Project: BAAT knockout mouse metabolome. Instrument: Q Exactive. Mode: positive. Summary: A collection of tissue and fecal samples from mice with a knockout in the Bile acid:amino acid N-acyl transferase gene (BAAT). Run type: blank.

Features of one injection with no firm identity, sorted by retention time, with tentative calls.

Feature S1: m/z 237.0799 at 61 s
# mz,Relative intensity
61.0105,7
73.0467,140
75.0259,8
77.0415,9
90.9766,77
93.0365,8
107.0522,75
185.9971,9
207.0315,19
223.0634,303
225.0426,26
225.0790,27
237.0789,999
Reads as siloxane background ion. (p = 0.95)

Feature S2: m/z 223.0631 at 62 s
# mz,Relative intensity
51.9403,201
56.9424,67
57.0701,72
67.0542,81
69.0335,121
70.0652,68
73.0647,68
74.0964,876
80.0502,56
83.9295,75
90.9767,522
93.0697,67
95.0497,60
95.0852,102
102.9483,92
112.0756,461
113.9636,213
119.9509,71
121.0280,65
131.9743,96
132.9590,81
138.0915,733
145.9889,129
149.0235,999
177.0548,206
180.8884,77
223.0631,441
Low-mass fragments fit 95.0852 C7H11+, 93.0697 C7H9+, 73.0647 C4H9O+, 70.0652 C4H8N+, 69.0335 C4H5O+, 67.0542 C5H7+, 57.0701 C4H9+. No formula scored well. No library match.

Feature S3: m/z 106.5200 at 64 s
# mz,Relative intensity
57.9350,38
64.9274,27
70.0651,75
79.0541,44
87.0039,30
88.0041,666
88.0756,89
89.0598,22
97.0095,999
No formula scored well. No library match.

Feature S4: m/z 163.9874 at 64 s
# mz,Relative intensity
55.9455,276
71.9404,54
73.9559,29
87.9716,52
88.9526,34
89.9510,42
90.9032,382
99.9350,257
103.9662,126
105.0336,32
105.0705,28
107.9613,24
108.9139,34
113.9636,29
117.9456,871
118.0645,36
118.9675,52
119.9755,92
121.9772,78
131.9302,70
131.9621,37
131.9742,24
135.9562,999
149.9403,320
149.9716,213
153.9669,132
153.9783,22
Reads as inorganic or metal-containing ion. (p = 0.80)

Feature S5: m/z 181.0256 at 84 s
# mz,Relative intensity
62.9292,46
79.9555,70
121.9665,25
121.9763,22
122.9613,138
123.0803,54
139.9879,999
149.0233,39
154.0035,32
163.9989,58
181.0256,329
Tentative composition C10H6NaO2+. Another ion of the same compound would help confirm this.

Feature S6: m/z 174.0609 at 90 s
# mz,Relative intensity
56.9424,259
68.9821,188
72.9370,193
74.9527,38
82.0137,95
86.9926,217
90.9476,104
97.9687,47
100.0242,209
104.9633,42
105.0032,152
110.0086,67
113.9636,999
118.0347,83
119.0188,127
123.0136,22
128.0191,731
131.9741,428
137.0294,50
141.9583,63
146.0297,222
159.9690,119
Neutral losses: C2H4 to 146.0297, C2H6O to 128.0191. No formula scored well. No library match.

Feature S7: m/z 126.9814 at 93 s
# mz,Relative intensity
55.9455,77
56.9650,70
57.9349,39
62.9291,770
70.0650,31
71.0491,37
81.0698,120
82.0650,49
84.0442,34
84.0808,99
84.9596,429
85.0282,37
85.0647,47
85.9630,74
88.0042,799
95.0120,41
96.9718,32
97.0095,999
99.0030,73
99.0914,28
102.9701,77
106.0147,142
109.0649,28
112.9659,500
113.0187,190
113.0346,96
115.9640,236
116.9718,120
No formula scored well. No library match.

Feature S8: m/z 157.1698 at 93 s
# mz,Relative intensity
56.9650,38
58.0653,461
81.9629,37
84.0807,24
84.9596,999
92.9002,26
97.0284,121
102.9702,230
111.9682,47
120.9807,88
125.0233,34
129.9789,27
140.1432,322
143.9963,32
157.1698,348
Ion formula C9H21N2+; adduct and structure open. Much of the strong signal is not assigned to this ion.

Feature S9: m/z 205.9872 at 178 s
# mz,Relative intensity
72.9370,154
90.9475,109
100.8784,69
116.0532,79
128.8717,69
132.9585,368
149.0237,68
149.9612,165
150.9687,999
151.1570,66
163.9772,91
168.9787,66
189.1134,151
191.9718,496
Reads as inorganic or metal-containing ion. (p = 0.80)

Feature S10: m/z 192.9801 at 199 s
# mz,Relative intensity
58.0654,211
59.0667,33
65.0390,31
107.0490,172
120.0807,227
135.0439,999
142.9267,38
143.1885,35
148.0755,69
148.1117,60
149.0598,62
No formula scored well. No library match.

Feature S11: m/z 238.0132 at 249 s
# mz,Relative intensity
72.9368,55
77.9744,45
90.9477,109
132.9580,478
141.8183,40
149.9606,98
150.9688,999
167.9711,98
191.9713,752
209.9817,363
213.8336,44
Reads as inorganic or metal-containing ion. (p = 0.80)

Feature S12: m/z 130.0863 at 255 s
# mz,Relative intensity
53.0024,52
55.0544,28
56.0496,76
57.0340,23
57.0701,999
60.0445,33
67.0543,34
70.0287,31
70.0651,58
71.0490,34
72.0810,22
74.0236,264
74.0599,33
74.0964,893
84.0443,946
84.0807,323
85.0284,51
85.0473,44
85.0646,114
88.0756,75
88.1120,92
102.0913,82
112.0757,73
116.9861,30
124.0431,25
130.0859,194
Likely formula C6H11NO2 ([M+H]+, ion C6H12NO2+). A better scan would help confirm this. (p = 0.86).
Fragment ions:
- m/z 130.0859 C6H12NO2+ precursor
- m/z 112.0757 C6H10NO+ loss of H2O
- m/z 102.0913 C5H12NO+ loss of CO
- m/z 88.0756 C4H10NO+ loss of C2H2O
- m/z 85.0646 C5H9O+ loss of CH3NO
- m/z 85.0284 C4H5O2+ loss of C2H7N
- m/z 84.0807 C5H10N+ loss of CH2O2
- m/z 84.0443 C4H6NO+ loss of C2H6O
- m/z 74.0964 C4H12N+ loss of C2O2
- m/z 74.0236 C2H4NO2+ loss of C4H8
- m/z 70.0651 C4H8N+ loss of C2H4O2
- m/z 57.0701 C4H9+ loss of C2H3NO2
- m/z 56.0496 C3H6N+ loss of C3H6O2
- m/z 53.0024 C3HO+ loss of C3H11NO
Possible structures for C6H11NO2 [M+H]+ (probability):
- Pipecolic acid, O=C(O)C1CCCCN1: 18%
- cycloleucine, NC1(C(=O)O)CCCC1: 4%
- 2-imino-3-methylpentanoic acid, CCC(C)C(=N)C(=O)O: 4%
- N-(2-methylpropyl)-2-oxoacetamide, CC(C)CNC(=O)C=O: 3%
- none of these: 71%

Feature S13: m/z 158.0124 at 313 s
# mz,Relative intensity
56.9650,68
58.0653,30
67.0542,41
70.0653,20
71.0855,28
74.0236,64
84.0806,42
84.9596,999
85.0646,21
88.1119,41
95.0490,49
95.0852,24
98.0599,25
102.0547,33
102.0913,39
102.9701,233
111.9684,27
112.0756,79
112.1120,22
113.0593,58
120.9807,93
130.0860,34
Reads as inorganic or metal-containing ion. (p = 0.80)

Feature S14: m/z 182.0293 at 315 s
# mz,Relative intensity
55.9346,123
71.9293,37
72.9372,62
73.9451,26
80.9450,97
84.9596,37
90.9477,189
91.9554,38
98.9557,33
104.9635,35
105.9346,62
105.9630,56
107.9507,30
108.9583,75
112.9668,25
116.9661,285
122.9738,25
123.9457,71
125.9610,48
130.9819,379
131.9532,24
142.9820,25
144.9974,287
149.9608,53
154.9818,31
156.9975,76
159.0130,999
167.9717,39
Reads as inorganic or metal-containing ion. (p = 0.80)

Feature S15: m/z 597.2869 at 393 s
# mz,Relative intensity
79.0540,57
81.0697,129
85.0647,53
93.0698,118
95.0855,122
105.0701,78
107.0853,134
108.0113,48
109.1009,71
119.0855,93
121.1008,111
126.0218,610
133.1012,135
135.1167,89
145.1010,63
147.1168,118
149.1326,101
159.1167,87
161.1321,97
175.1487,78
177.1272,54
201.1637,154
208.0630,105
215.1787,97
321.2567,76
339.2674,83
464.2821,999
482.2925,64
Ion formula C26H49N2O9S2+; adduct and structure open. Likely class: Steroids and steroid derivatives. (p = 0.99).
Fragment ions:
- m/z 339.2674 C24H35O+
- m/z 215.1787 C16H23+
- m/z 201.1637 C15H21+
- m/z 177.1272 C12H17O+
- m/z 175.1487 C13H19+
- m/z 161.1321 C12H17+
- m/z 159.1167 C12H15+
- m/z 149.1326 C11H17+
- m/z 147.1168 C11H15+
- m/z 145.1010 C11H13+
- m/z 135.1167 C10H15+
- m/z 133.1012 C10H13+
- m/z 126.0218 C2H8NO3S+
- m/z 121.1008 C9H13+
- m/z 119.0855 C9H11+
- m/z 109.1009 C8H13+
- m/z 108.0113 C2H6NO2S+
- m/z 107.0853 C8H11+
- m/z 105.0701 C8H9+
- m/z 95.0855 C7H11+
- m/z 93.0698 C7H9+
- m/z 85.0647 C5H9O+
- m/z 81.0697 C6H9+
- m/z 79.0540 C6H7+
